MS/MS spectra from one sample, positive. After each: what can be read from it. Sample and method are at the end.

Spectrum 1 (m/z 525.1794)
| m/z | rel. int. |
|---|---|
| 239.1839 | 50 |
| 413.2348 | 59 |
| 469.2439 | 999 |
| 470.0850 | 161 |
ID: Best ion formula, uncertain: C25H35O8P2+. This scan alone may not settle the call. Much of the strong signal is not assigned to this ion. tR 1519 s.

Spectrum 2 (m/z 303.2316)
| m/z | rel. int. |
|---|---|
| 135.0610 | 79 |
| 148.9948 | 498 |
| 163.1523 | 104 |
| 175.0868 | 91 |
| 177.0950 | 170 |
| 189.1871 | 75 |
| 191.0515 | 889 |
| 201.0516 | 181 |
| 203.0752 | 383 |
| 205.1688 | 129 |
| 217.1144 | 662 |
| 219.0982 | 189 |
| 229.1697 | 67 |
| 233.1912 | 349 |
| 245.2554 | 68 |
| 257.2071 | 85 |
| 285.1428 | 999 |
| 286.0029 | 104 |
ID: The ion is C20H31O2+. This scan alone may not settle the call. Much of the strong signal is not assigned to this ion. tR 1573 s.

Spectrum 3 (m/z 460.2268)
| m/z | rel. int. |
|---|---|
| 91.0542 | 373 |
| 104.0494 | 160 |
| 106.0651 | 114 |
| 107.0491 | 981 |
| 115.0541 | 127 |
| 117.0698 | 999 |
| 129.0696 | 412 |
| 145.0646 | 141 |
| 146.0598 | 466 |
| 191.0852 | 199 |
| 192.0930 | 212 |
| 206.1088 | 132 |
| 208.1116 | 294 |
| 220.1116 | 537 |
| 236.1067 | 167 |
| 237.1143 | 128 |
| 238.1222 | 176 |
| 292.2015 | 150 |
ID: Formula candidates: C32H30NO2+ (score 0.51, explains 96%). The first would be C32H29NO2 as [M+H]+. If C32H30NO2+: fragments: 238.1222 C16H16NO+, 236.1067 C16H14NO+, 220.1116 C16H14N+, 208.1116 C15H14N+, 191.0852 C15H11+, 146.0598 C9H8NO+, 145.0646 C10H9O+, 129.0696 C10H9+, 117.0698 C9H9+, 115.0541 C9H7+, 107.0491 C7H7O+, 106.0651 C7H8N+, 104.0494 C7H6N+, 91.0542 C7H7+. tR 1536 s.

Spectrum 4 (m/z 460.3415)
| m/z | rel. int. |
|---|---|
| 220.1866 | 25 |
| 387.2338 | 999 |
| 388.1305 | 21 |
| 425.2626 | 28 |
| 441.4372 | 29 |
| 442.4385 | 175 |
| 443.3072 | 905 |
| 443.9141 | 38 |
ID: The ion is C28H46NO4+. This scan alone may not settle the call. Much of the strong signal is not assigned to this ion. tR 1613 s.

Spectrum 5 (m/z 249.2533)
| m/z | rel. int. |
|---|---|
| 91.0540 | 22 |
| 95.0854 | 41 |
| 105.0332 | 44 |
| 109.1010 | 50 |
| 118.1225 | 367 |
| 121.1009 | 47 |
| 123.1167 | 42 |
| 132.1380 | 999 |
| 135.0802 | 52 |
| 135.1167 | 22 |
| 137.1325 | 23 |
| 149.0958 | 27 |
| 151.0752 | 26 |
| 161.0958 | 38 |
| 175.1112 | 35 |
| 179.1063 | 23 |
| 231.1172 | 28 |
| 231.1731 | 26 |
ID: By mass alone: 132.1380 C7H18NO+, 118.1225 C6H16NO+. tR 1599 s.

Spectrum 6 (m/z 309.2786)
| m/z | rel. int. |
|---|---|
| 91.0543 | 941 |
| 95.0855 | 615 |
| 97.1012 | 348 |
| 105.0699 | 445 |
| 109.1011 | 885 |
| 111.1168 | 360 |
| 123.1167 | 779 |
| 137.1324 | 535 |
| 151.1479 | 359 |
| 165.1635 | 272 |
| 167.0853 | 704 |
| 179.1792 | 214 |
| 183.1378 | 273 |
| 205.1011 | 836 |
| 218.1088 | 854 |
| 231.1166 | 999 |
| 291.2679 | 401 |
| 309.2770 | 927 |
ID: Best ion formula, uncertain: C20H37O2+. Estimated probability 0.72. tR 1728 s.
Peak assignments: 91.0543: C7H7+; 95.0855: C7H11+; 97.1012: C7H13+; 105.0699: C8H9+; 109.1011: C8H13+; 111.1168: C8H15+; 123.1167: C9H15+; 137.1324: C10H17+; 151.1479: C11H19+; 165.1635: C12H21+; 179.1792: C13H23+; 183.1378: C11H19O2+; 291.2679: C20H35O+ (H2O lost); 309.2770: C20H37O2+ (precursor)

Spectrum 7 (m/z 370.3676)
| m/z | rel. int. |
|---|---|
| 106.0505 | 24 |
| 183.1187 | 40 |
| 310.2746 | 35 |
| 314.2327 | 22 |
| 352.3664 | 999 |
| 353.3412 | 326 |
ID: Best ion formula, uncertain: C23H48NO2+. Much of the strong signal is not assigned to this ion. tR 1534 s.

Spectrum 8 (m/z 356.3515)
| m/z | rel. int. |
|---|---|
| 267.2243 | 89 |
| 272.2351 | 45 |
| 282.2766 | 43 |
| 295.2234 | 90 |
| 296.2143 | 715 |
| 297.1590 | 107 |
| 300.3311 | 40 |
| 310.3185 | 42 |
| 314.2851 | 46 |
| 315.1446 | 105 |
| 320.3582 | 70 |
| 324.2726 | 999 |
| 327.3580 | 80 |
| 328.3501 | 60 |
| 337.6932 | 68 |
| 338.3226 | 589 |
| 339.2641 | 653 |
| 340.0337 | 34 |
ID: Best ion formula, uncertain: C22H46NO2+. Much of the strong signal is not assigned to this ion. tR 1602 s.

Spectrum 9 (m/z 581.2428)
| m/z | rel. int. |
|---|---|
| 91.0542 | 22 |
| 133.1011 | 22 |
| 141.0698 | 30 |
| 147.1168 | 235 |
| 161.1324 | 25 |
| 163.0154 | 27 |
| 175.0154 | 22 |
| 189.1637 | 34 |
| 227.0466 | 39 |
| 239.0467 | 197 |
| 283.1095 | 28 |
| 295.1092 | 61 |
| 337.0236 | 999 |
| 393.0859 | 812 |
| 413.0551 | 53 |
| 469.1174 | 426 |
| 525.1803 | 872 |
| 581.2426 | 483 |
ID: Precursor loses C4H8 to 525.1803. By mass alone: 147.1168 C11H15+. tR 1557 s.

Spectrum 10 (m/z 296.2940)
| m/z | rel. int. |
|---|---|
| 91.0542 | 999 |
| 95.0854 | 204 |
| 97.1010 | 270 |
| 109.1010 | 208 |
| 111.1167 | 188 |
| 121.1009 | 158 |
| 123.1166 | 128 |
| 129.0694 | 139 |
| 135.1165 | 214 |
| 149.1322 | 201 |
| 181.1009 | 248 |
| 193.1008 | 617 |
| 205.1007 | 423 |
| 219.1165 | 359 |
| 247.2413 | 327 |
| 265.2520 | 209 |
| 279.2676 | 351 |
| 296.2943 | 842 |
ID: Best ion formula, uncertain: C19H38NO+. Estimated probability 0.86. tR 1733 s.
Peak assignments: 91.0542: C7H7+; 95.0854: C7H11+; 97.1010: C7H13+; 109.1010: C8H13+; 111.1167: C8H15+; 121.1009: C9H13+; 123.1166: C9H15+; 135.1165: C10H15+; 149.1322: C11H17+; 247.2413: C18H31+ (CH7NO lost); 265.2520: C18H33O+ (CH5N lost); 279.2676: C19H35O+ (NH3 lost); 296.2943: C19H38NO+ (precursor)

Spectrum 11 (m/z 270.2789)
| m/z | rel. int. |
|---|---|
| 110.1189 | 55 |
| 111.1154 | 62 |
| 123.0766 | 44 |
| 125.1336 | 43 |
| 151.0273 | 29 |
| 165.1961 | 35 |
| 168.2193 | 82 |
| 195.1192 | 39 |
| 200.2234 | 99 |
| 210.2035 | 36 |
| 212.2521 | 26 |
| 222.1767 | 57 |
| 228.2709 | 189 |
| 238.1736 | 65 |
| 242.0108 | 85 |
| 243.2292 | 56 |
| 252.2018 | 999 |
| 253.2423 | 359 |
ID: Best ion formula, uncertain: C17H36NO+. Much of the strong signal is not assigned to this ion. tR 1590 s.

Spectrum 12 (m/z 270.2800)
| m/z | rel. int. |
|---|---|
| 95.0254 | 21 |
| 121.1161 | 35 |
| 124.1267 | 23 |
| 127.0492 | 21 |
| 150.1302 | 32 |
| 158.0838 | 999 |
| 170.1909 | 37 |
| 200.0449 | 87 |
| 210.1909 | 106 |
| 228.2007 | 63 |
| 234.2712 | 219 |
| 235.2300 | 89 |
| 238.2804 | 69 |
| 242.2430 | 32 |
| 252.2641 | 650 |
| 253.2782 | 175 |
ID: Best ion formula, uncertain: C17H36NO+. This scan alone may not settle the call. Much of the strong signal is not assigned to this ion. tR 1527 s.

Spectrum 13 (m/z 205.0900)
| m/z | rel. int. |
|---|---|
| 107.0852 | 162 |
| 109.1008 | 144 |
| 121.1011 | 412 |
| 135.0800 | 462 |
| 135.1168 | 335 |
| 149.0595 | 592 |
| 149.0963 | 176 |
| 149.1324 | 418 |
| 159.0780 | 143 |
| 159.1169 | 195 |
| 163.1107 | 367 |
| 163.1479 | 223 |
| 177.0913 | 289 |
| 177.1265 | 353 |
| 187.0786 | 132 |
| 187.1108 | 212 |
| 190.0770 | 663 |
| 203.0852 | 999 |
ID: Precursor loses H2O to 187.0786. By mass alone: 109.1008 C8H13+. tR 1525 s.

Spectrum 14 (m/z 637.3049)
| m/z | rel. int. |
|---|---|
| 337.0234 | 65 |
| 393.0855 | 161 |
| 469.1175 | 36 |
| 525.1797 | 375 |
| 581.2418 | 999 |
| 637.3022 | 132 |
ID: Precursor loses C4H8 to 581.2418. Formula candidates: C29H49O15+ (score 0.82, explains 92%). The first would be C29H48O15 as [M+H]+. If C29H49O15+: peaks explained: 581.2418 C25H41O15+, 525.1797 C21H33O15+, 393.0855 C11H21O15+, 337.0234 C7H13O15+. tR 1680 s.

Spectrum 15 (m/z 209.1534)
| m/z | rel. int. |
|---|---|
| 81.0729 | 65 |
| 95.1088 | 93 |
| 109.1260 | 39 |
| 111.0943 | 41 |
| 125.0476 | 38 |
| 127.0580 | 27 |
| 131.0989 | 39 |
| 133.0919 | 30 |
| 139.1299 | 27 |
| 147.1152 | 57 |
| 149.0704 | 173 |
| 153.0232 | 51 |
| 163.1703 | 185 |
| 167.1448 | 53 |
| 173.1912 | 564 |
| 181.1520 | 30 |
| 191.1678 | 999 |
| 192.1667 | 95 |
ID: The ion is C13H21O2+. This scan alone may not settle the call. Much of the strong signal is not assigned to this ion. tR 1728 s.

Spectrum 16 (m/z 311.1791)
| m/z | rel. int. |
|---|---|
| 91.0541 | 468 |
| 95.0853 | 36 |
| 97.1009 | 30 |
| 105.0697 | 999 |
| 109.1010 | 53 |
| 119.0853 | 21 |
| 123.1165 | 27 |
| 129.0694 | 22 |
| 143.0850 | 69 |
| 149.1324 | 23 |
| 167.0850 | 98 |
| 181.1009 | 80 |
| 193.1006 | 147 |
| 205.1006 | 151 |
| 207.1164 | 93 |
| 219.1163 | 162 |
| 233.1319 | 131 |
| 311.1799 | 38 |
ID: Precursor loses C6H6 to 233.1319. Formula candidates: C24H23+ (score 0.88, explains 100%). If C24H23+: fragments: 233.1319 C18H17+, 219.1163 C17H15+, 207.1164 C16H15+, 205.1006 C16H13+, 193.1006 C15H13+, 181.1009 C14H13+, 167.0850 C13H11+, 143.0850 C11H11+, 109.1010 C8H13+, 105.0697 C8H9+, 91.0541 C7H7+. tR 1569 s.

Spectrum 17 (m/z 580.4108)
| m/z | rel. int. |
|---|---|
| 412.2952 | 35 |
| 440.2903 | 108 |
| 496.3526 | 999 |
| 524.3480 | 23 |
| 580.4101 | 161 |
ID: Best ion formula, uncertain: C35H54N3O4+. Estimated probability 0.64. tR 1703 s.
Peak assignments: 440.2903: C26H38N3O3+; 496.3526: C30H46N3O3+ (C5H8O lost); 580.4101: C35H54N3O4+ (precursor)

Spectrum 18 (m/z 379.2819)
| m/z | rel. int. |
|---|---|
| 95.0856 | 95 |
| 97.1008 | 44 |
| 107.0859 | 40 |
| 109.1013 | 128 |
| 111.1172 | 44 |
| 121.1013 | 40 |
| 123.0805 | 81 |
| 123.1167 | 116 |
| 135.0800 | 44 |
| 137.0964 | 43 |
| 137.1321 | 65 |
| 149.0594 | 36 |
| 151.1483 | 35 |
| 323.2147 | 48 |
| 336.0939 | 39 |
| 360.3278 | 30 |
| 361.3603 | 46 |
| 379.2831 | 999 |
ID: Best ion formula, uncertain: C21H40NaO4+. This ion alone may not settle the call. Estimated probability 0.51. tR 1676 s.
Peak assignments: 95.0856: C7H11+; 97.1008: C7H13+; 107.0859: C8H11+; 109.1013: C8H13+; 111.1172: C8H15+; 121.1013: C9H13+; 123.0805: C8H11O+; 123.1167: C9H15+; 135.0800: C9H11O+; 137.0964: C9H13O+; 137.1321: C10H17+; 151.1483: C11H19+; 379.2831: C21H40NaO4+ (precursor)

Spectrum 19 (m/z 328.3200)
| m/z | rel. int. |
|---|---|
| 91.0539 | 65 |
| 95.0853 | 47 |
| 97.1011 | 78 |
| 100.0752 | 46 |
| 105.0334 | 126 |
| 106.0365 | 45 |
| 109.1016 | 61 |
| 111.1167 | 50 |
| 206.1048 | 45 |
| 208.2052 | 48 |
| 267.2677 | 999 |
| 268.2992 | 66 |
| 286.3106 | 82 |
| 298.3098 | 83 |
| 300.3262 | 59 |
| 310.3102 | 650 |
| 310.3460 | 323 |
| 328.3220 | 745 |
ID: Likely formula C20H41NO2 ([M+H]+, ion C20H42NO2+). Estimated probability 0.81. tR 1699 s.
Structure candidates for C20H41NO2 [M+H]+, most likely first: NAE 18:0, CCCCCCCCCCCCCCCCCC(=O)NCCO, p=26%; not listed, p=74%
Peak assignments: 91.0539: C7H7+; 95.0853: C7H11+; 97.1011: C7H13+; 100.0752: C5H10NO+; 109.1016: C8H13+; 111.1167: C8H15+; 267.2677: C18H35O+ (C2H7NO lost); 268.2992: C18H38N+ (C2H4O2 lost); 286.3106: C18H40NO+ (C2H2O lost); 298.3098: C19H40NO+ (CH2O lost); 300.3262: C19H42NO+ (CO lost); 310.3102: C20H40NO+ (H2O lost); 328.3220: C20H42NO2+ (precursor)

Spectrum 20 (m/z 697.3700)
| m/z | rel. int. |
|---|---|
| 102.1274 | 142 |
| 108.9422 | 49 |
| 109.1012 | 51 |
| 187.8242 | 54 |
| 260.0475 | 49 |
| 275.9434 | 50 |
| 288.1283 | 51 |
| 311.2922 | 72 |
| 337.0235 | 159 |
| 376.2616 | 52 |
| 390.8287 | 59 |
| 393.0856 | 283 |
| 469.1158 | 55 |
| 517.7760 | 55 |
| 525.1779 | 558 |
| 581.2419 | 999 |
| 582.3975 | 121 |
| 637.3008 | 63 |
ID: By mass alone: 109.1012 C8H13+, 102.1274 C6H16N+. tR 1497 s.

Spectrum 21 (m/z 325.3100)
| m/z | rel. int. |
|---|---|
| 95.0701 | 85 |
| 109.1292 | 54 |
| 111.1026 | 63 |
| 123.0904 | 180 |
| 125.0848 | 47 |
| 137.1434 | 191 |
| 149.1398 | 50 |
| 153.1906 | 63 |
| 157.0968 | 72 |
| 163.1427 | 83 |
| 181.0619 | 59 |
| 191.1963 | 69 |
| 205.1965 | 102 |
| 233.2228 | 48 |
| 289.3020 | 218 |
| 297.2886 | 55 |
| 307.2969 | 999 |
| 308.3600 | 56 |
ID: The ion is C21H41O2+. This scan alone may not settle the call. tR 1709 s.

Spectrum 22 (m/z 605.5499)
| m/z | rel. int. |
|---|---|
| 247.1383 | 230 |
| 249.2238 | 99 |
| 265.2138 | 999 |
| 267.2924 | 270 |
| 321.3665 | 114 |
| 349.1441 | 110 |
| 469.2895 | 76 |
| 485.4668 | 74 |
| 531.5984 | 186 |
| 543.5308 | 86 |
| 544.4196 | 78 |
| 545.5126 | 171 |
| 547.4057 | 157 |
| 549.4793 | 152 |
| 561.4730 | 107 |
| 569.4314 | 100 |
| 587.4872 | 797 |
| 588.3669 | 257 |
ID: The ion is C39H73O4+. This scan alone may not settle the call. tR 1624 s.

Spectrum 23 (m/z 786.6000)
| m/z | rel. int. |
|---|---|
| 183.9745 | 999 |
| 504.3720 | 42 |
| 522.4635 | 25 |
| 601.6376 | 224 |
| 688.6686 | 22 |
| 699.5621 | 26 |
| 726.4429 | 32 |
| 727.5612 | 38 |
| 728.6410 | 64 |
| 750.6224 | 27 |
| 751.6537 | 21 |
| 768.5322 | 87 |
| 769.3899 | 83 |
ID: Best ion formula, uncertain: C44H85NO8P+. Much of the strong signal is not assigned to this ion. tR 1626 s.

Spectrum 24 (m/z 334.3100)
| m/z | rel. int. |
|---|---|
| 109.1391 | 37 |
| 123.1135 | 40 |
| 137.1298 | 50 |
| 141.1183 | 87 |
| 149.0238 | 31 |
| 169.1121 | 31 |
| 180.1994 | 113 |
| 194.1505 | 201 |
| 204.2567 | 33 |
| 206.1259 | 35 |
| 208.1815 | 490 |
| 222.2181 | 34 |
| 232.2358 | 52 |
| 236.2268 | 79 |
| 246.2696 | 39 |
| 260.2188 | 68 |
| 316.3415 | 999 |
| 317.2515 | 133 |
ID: Best ion formula, uncertain: C22H40NO+. Much of the strong signal is not assigned to this ion. tR 1670 s.

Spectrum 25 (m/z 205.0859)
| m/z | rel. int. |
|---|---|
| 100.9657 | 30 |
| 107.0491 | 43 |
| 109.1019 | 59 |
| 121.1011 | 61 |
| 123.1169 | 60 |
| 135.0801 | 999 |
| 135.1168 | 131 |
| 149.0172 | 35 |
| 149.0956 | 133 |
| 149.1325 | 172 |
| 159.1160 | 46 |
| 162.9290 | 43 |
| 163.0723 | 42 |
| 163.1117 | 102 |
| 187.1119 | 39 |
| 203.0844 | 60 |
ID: Best ion formula, uncertain: C12H13O3+. Estimated probability 0.51. tR 1712 s.
Peak assignments: 107.0491: C7H7O+ (C5H6O2 lost); 121.1011: C9H13+ (C3O3 lost); 135.0801: C9H11O+ (C3H2O2 lost); 149.0956: C10H13O+ (C2O2 lost)

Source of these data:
Source: Homo sapiens
MS platform: LTQ Orbitrap Velos
This injection: method: lipidomics, positive mode, LC-MS/MS, LTQ Orbitrap Velos; treatment: mock infection; extract: MPLEx chloroform/methanol, lipid phase; time: 48 h; material: primary human airway epithelial cells
Data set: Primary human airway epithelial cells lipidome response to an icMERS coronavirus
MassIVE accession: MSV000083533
